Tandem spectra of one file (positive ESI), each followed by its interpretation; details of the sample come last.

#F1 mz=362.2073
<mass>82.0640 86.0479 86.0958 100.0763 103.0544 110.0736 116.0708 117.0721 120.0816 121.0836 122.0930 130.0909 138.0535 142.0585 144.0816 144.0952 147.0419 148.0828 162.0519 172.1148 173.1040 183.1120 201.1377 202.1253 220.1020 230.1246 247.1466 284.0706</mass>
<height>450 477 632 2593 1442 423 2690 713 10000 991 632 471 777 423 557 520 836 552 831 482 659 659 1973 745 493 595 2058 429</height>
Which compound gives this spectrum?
Likely formula C19H27N3O4 ([M+H]+, ion C19H28N3O4+). Retention 205 s.

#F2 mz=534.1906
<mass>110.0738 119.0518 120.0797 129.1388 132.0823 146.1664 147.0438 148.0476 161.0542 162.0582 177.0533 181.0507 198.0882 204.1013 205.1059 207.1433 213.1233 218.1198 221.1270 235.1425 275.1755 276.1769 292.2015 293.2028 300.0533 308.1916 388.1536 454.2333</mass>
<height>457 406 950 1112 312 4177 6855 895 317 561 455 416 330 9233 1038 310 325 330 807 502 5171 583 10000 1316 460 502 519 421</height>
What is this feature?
Likely formula C25H31N3O8S ([M+H]+, ion C25H32N3O8S+). Class: Organic sulfuric acids and derivatives. Retention 210 s.
Ranked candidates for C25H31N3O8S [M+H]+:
  O=C(C=Cc1ccc(O)cc1)NCCCCNCCCNC(=O)C=Cc1ccc(O)c(OS(=O)(=O)O)c1 (in silico) 0.12
  O=C(C=Cc1ccc(O)cc1)NCCCCNCCCNC(=O)C=Cc1ccc(OS(=O)(=O)O)c(O)c1 (in silico) 0.05
  not listed 0.83
Annotated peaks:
  119.0518 C5H11OS+
  120.0797 C8H10N+
  129.1388 C7H17N2+
  147.0438 C9H7O2+
  162.0582 C6H12NO2S+
  204.1013 C12H14NO2+
  275.1755 C16H23N2O2+
  292.2015 C16H26N3O2+
  300.0533 C12H14NO6S+
  454.2333 C25H32N3O5+ (SO3 lost)

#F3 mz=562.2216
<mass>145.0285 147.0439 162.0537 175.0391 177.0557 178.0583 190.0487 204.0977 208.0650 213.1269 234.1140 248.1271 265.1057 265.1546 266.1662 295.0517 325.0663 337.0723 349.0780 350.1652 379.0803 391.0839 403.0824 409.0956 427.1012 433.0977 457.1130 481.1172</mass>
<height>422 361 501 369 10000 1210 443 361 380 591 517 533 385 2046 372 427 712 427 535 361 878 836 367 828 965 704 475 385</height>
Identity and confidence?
Likely formula C27H35N3O8S ([M+H]+, ion C27H36N3O8S+). Class: Cinnamic acids and derivatives. Retention 212 s.
Ranked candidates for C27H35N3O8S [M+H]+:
  COc1cc(C=CC(=O)NCCCCNC(=O)CC(SCC(N)C(=O)O)c2ccc(O)c(OC)c2)ccc1O (in silico) 0.17
  not listed 0.83
Annotated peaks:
  145.0285 C9H5O2+
  162.0537 C9H8NO2+
  190.0487 C10H8NO3+
  213.1269 C15H17O+
  248.1271 C14H18NO3+
  265.1546 C14H21N2O3+
  325.0663 C13H13N2O8+
  391.0839 C19H19O7S+
  409.0956 C19H21O8S+

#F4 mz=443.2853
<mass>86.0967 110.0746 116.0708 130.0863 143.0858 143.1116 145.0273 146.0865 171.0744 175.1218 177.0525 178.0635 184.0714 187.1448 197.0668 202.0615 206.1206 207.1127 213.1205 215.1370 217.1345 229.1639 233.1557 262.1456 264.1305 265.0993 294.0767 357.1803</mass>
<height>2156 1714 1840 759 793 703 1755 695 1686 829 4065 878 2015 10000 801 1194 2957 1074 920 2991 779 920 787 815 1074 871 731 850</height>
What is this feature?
Best ion formula, uncertain: C21H39N4O6+. A better scan would help confirm this. Retention 213 s.

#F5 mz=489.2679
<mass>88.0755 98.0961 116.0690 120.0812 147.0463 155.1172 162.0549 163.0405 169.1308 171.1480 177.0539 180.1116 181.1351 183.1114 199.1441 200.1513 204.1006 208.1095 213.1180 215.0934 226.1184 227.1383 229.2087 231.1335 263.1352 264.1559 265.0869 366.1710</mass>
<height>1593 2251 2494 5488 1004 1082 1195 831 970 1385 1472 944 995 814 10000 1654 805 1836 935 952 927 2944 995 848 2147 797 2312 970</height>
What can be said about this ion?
Low-mass fragments fit 120.0812 C8H10N+, 98.0961 C6H12N+, 88.0755 C4H10NO+. Retention 214 s.

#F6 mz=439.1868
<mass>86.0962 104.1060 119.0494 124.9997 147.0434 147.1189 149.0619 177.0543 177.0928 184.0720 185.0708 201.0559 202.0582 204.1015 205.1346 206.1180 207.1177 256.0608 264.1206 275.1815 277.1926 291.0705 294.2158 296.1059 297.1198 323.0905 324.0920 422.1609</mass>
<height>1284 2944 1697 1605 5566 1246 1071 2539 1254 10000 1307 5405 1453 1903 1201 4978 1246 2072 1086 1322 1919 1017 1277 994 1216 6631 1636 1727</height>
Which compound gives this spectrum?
Low-mass fragments fit 86.0962 C5H12N+. Retention 215 s.

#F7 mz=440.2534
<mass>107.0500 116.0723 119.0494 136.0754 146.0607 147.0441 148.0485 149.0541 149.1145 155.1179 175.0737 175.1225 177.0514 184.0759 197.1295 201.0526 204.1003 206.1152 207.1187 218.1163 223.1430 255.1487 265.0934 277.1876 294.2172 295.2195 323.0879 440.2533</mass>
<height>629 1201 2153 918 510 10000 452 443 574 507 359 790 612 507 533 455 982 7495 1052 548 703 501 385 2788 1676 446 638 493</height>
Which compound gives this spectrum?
Likely formula C25H33N3O4 ([M+H]+, ion C25H34N3O4+). A better scan would help confirm this. Retention 216 s.
Ranked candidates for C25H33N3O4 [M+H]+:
  O=C(C=Cc1ccc(O)cc1)NCCCCNCCCNC(=O)CCc1ccc(O)cc1 (in silico) 0.09
  O=C(C=Cc1ccc(O)cc1)NCCCNCCCCNC(=O)CCc1ccc(O)cc1 (in silico) 0.04
  not listed 0.87
Annotated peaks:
  119.0494 C8H7O+
  136.0754 C8H10NO+
  146.0607 C9H8NO+
  147.0441 C9H7O2+
  155.1179 C8H15N2O+
  175.1225 C11H15N2+
  184.0759 C12H10NO+
  218.1163 C13H16NO2+
  223.1430 C12H19N2O2+
  255.1487 C16H19N2O+
  294.2172 C16H28N3O2+
  440.2533 C25H34N3O4+ precursor

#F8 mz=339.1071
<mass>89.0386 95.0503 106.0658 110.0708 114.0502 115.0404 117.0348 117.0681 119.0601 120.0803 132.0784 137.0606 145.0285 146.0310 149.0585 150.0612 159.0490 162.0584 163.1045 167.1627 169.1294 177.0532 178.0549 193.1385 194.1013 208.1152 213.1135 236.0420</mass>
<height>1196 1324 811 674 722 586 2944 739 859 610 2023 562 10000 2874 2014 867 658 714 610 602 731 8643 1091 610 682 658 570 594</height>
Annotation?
Likely formula C16H18O8 ([M+H]+, ion C16H19O8+). Retention 217 s.

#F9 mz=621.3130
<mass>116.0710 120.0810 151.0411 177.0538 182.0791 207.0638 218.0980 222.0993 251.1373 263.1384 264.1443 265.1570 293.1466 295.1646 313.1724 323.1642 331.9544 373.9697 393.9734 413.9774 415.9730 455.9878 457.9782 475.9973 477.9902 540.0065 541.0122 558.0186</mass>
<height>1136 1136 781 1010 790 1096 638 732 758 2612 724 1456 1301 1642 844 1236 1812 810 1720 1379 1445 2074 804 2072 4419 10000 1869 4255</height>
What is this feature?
Low-mass fragments fit 120.0810 C8H10N+, 116.0710 C5H10NO2+. Retention 219 s.

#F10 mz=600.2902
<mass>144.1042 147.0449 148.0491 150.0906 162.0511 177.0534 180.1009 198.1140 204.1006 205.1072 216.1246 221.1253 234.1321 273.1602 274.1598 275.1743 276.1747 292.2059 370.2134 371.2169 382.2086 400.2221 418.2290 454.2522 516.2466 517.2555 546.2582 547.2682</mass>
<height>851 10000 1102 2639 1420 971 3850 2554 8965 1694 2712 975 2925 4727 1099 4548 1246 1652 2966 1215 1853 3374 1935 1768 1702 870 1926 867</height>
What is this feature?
Likely formula C31H41N3O9 ([M+H]+, ion C31H42N3O9+). Retention 220 s.
Ranked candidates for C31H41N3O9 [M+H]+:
  O=C(C=Cc1ccc(O)cc1)NCCCN(CCCCNCC(=O)C(O)C(O)C(O)CO)C(=O)C=Cc1ccc(O)cc1 (in silico) 0.14
  not listed 0.86
Annotated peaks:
  150.0906 C9H12NO+
  162.0511 C4H8N3O4+
  177.0534 C10H9O3+
  180.1009 C10H14NO2+
  198.1140 C13H14N2+•
  204.1006 C12H14NO2+
  205.1072 C9H17O5+
  216.1246 C13H16N2O+•
  273.1602 C16H21N2O2+
  275.1743 C16H23N2O2+
  276.1747 C20H22N+
  292.2059 C21H26N+
  382.2086 C19H30N2O6+•
  400.2221 C22H30N3O4+
  418.2290 C19H34N2O8+•
  454.2522 C22H36N3O7+
  516.2466 C30H34N3O5+ (CH8O4 lost)
  546.2582 C31H36N3O6+ (3 H2O lost)

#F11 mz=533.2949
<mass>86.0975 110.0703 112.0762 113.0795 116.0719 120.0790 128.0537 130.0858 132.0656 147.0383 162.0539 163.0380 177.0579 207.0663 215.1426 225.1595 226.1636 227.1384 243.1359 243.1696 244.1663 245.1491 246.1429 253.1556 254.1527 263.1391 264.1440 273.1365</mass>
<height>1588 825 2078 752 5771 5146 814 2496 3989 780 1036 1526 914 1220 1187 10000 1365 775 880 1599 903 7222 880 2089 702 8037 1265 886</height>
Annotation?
Likely formula C27H40N4O7 ([M+H]+, ion C27H41N4O7+). Retention 226 s.
Annotated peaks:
  110.0703 C5H8N3+
  112.0762 C6H10NO+
  130.0858 C6H12NO2+
  132.0656 C5H10NO3+
  162.0539 C9H8NO2+
  163.0380 C9H7O3+
  207.0663 C12H7N4+
  215.1426 C15H19O+
  225.1595 C12H21N2O2+
  227.1384 C11H19N2O3+
  243.1696 C12H23N2O3+
  245.1491 C11H21N2O4+
  254.1527 C17H20NO+
  263.1391 C14H19N2O3+

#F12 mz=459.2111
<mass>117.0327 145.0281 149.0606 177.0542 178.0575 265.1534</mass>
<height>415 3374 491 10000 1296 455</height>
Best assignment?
Best ion formula, uncertain: C24H31N2O7+. Retention 227 s.
Annotated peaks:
  117.0327 C8H5O+
  145.0281 C9H5O2+
  177.0542 C10H9O3+
  265.1534 C14H21N2O3+

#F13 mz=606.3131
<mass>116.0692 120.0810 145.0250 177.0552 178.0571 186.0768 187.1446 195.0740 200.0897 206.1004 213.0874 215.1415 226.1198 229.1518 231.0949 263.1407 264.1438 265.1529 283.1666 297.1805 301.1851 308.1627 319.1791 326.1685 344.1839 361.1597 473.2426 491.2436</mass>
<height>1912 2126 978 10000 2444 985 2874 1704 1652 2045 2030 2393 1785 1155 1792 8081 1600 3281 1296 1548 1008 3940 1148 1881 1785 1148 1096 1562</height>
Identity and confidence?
Best ion formula, uncertain: C29H44N5O9+. Retention 229 s.
Annotated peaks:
  120.0810 C8H10N+
  145.0250 C4H5N2O4+
  177.0552 C10H9O3+
  186.0768 C9H8N5+
  187.1446 C9H19N2O2+
  200.0897 C7H12N4O3+•
  213.0874 C9H13N2O4+
  215.1415 C13H17N3+•
  226.1198 C12H18O4+•
  231.0949 C7H13N5O4+•
  263.1407 C17H17N3+•
  265.1529 C12H19N5O2+•
  283.1666 C17H21N3O+•
  297.1805 C15H25N2O4+
  319.1791 C21H23N2O+
  361.1597 C15H25N2O8+
  473.2426 C27H31N5O3+•

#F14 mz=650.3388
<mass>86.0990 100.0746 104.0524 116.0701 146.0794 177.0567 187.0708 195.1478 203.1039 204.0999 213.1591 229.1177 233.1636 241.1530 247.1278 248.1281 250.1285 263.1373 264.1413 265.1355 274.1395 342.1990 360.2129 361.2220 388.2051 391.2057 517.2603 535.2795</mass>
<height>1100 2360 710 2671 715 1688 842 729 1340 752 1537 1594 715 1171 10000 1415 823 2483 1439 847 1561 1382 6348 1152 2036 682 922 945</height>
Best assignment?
Likely formula C31H47N5O10 ([M+H]+, ion C31H48N5O10+). Class: Carboxylic acids and derivatives. Retention 231 s.
Annotated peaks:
  100.0746 C5H10NO+
  116.0701 C5H10NO2+
  177.0567 C13H7N+•
  187.0708 C7H11N2O4+
  213.1591 C11H21N2O2+
  229.1177 C10H17N2O4+
  233.1636 C14H21N2O+
  241.1530 C10H19N5O2+•
  247.1278 C10H19N2O5+
  248.1281 C14H18NO3+
  263.1373 C12H17N5O2+•
  274.1395 C11H20N3O5+
  360.2129 C16H30N3O6+
  391.2057 C17H31N2O8+

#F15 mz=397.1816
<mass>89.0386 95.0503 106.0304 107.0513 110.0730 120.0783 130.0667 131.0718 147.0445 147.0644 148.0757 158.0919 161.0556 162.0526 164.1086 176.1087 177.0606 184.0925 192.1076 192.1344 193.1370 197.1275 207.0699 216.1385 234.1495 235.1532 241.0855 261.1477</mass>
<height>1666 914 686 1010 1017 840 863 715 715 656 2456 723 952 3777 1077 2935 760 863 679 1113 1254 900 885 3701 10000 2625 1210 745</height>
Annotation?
Low-mass fragments fit 158.0919 C6H12N3O2+, 89.0386 C7H5+. Retention 232 s.

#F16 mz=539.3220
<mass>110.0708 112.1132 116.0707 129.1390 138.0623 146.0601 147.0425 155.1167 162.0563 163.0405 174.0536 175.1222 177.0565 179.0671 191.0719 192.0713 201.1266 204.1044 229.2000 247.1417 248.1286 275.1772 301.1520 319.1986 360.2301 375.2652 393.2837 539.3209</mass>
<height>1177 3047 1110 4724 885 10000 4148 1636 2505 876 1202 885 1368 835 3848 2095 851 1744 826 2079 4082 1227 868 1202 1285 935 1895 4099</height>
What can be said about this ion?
Likely formula C30H42N4O5 ([M+H]+, ion C30H43N4O5+). A better scan would help confirm this. Retention 236 s.
Ranked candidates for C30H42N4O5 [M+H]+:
  COc1ccc(C=CC(=O)N2CCCCNCCCNC(c3ccc(O)cc3)CC(=O)NCCC2)cc1OC (in silico) 0.11
  not listed 0.89
Annotated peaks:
  110.0708 C5H8N3+
  116.0707 C5H10NO2+
  129.1390 C7H17N2+
  146.0601 C9H8NO+
  147.0425 C7H5N3O+•
  155.1167 C8H15N2O+
  174.0536 C8H6N4O+•
  175.1222 C11H15N2+
  177.0565 C13H7N+•
  191.0719 C14H9N+•
  201.1266 C14H17O+
  248.1286 C14H18NO3+
  393.2837 C21H37N4O3+
  539.3209 C30H43N4O5+ precursor

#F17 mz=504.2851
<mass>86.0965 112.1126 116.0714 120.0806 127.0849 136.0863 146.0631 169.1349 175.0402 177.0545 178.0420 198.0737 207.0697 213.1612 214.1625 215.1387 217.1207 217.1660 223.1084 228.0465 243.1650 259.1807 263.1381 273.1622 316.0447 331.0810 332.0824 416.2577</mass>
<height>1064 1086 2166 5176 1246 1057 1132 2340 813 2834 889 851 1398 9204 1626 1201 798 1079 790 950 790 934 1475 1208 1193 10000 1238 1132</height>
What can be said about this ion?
Low-mass fragments fit 136.0863 C7H10N3+, 120.0806 C8H10N+, 86.0965 C5H12N+. Retention 238 s.

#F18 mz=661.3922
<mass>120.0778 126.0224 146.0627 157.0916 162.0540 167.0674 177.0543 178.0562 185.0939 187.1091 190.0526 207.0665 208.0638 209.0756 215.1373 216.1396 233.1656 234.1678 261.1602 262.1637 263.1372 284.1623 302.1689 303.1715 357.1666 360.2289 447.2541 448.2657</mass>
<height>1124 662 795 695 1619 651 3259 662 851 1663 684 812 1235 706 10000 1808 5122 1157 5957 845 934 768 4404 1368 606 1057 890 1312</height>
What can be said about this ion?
Likely formula C33H52N6O8 ([M+H]+, ion C33H53N6O8+). Class: Polypeptides. A better scan would help confirm this. Retention 239 s.
Ranked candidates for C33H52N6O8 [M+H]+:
  CC(C)CC(NC(=O)C(N)Cc1ccccc1)C(=O)NC(C(=O)NC(CO)C(=O)N1CCCC1C(=O)NC(C(=O)O)C(C)C)C(C)C (in silico) 0.07
  CCC(C)C(NC(=O)C(N)Cc1ccccc1)C(=O)NC(C(=O)NC(CO)C(=O)N1CCCC1C(=O)NC(C(=O)O)C(C)C)C(C)C (in silico) 0.04
  not listed 0.89
Annotated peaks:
  162.0540 C9H8NO2+
  177.0543 C10H9O3+
  187.1091 C11H13N3+•
  207.0665 C12H7N4+
  209.0756 C6H13N2O6+
  261.1602 C15H21N2O2+
  302.1689 C11H22N6O4+•
  357.1666 C17H21N6O3+
  447.2541 C18H35N6O7+
  448.2657 C20H38N3O8+

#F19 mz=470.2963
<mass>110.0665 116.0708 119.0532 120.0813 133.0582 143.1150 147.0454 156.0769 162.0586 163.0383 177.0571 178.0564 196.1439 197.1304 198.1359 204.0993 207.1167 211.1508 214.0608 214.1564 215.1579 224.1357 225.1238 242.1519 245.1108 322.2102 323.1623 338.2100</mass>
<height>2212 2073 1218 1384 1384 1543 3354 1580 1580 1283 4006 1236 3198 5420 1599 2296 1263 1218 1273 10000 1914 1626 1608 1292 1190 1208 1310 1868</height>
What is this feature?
Best ion formula, uncertain: C22H40N5O6+. A better scan would help confirm this. Retention 243 s.
Ranked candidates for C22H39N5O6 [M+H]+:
  Gln-Leu-Leu-Pro, CC(C)CC(NC(=O)C(N)CCC(N)=O)C(=O)NC(CC(C)C)C(=O)N1CCCC1C(=O)O 0.16
  not listed 0.84
Annotated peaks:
  116.0708 C5H10NO2+
  120.0813 C8H10N+
  156.0769 C6H10N3O2+
  163.0383 C9H7O3+
  177.0571 C13H7N+•
  196.1439 C10H18N3O+
  207.1167 C16H15+
  214.0608 C11H8N3O2+
  224.1357 C6H18N5O4+
  225.1238 C11H17N2O3+
  242.1519 C14H18N4+•
  245.1108 C8H15N5O4+•
  323.1623 C19H21N3O2+•
  338.2100 C20H26N4O+•

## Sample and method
Source: Mus musculus
Instrument: maXis
Preparation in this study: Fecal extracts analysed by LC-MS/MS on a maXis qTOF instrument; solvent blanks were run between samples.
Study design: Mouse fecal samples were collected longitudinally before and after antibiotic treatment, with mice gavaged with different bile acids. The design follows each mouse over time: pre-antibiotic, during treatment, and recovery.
This injection: method: maXis qTOF, LC-MS/MS; treatment: antibiotics (ampicillin, vancomycin, neomycin, metronidazole) and bile acid gavage; time: 48 hours; material: feces
Title: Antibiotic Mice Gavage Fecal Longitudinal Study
